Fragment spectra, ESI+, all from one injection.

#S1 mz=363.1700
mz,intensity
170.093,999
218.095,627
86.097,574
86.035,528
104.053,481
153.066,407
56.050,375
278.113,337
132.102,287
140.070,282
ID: Small ions: 153.066 C7H9N2O2+, 140.070 C7H10NO2+, 132.102 C6H14NO2+, 86.097 C5H12N+, 56.050 C3H6N+. Possible markers: 86.097 (leucine or isoleucine immonium). Eluted at 1.1 min.

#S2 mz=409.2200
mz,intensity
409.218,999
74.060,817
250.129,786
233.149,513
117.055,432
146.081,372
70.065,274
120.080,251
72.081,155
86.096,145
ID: Small ions: 146.081 C6H12NO3+, 120.080 C8H10N+, 117.055 C5H9O3+, 86.096 C5H12N+, 74.060 C3H8NO+, 72.081 C4H10N+, 70.065 C4H8N+. Possible markers: 120.080 (phenylalanine immonium), 86.096 (leucine or isoleucine immonium), 70.065 (proline immonium). Eluted at 1.8 min.

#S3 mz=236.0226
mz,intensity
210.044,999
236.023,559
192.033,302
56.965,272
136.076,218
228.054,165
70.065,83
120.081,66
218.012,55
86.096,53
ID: Probably not a sample metabolite as such: calcium adduct ion, CaC9H10NO4+. Eluted at 1.5 min.

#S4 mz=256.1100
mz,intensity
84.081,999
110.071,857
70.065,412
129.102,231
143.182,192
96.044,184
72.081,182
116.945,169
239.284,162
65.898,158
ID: Small ions: 110.071 C5H8N3+, 84.081 C5H10N+, 72.081 C4H10N+, 70.065 C4H8N+. Possible markers: 110.071 (histidine immonium), 84.081 (lysine or pipecolate immonium), 70.065 (proline immonium). Candidate ion formulas, none certain: C11H18N3O2S+ (score 0.12, explains 70%). Eluted at 1.7 min.

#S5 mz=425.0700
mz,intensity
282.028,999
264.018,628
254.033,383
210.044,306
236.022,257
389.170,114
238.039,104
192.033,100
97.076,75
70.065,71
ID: Small ions: 97.076 C5H9N2+, 70.065 C4H8N+. Candidate ion formulas, none certain: C12H18N4O11P+ (score 0.29, explains 82%). Eluted at 1.5 min.

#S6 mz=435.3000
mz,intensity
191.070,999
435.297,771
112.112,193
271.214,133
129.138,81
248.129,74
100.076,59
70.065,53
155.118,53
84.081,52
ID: Small ions: 155.118 C8H15N2O+, 129.138 C7H17N2+, 112.112 C7H14N+, 100.076 C5H10NO+, 84.081 C5H10N+, 70.065 C4H8N+. Eluted at 1.1 min.

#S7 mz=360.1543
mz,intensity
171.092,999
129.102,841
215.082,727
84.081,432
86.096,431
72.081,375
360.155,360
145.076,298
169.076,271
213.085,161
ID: Ion C18H22N3O5+, likely [M+H]+ of C18H21N3O5; structure open. Eluted at 1.5 min.
Candidates for C18H21N3O5 [M+H]+, with the chance of each: CC(C)C(NC(=O)C1Cc2c([nH]c3ccccc23)C(C(=O)O)N1)C(=O)O (in silico) (0.10); none of these (0.90)
Peak assignments: 72.081 C4H10N+; 84.081 C5H10N+; 86.096 C5H12N+; 129.102 C6H13N2O+; 145.076 C9H9N2+; 169.076 C11H9N2+; 171.092 C11H11N2+; 215.082 C12H11N2O2+; 360.155 C18H22N3O5+ precursor

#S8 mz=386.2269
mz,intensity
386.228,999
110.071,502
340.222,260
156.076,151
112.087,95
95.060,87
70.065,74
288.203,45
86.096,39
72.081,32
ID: Best ion formula, uncertain: C18H32N3O6+. Likely class: Carboxylic acids and derivatives. Eluted at 1.7 min.
Peak assignments: 70.065 C4H8N+; 72.081 C4H10N+; 86.096 C5H12N+; 95.060 C5H7N2+; 110.071 C5H8N3+; 112.087 C5H10N3+; 156.076 C6H10N3O2+; 340.222 C17H30N3O4+ (CH2O2 lost); 386.228 C18H32N3O6+ precursor

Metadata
Species: Homo sapiens
MS platform: Q Exactive
Preparation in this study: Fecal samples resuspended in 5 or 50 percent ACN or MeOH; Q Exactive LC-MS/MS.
Extract: 50% methanol
Material: feces
Data set: Fecal characterization test dataset
